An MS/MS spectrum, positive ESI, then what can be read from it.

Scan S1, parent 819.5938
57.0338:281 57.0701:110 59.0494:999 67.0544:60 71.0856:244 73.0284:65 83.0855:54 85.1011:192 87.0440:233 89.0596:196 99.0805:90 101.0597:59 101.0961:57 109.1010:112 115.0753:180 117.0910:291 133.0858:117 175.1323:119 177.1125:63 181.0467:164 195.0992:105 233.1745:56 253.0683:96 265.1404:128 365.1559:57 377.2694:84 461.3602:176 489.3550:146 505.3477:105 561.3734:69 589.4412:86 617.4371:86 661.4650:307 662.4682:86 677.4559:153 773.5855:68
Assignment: Fragments with one fitting formula: 117.0910 C6H13O2+, 115.0753 C6H11O2+, 89.0596 C4H9O2+, 87.0440 C4H7O2+, 85.1011 C6H13+, 71.0856 C5H11+, 59.0494 C3H7O+, 57.0338 C3H5O+. Commonly read as 89.0596 (polyethylene glycol unit), though other structures fit. Retention 709 s.

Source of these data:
Source given for the study: built environment
Mass spectrometer: Q Exactive
Sample metadata: surface location: microwave handle; material: metal surface swab; setting: office building; method: C18 positive ESI Q Exactive Plus; extract: 50% ethanol
Dataset: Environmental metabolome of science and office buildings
Tags: built environment
Accession: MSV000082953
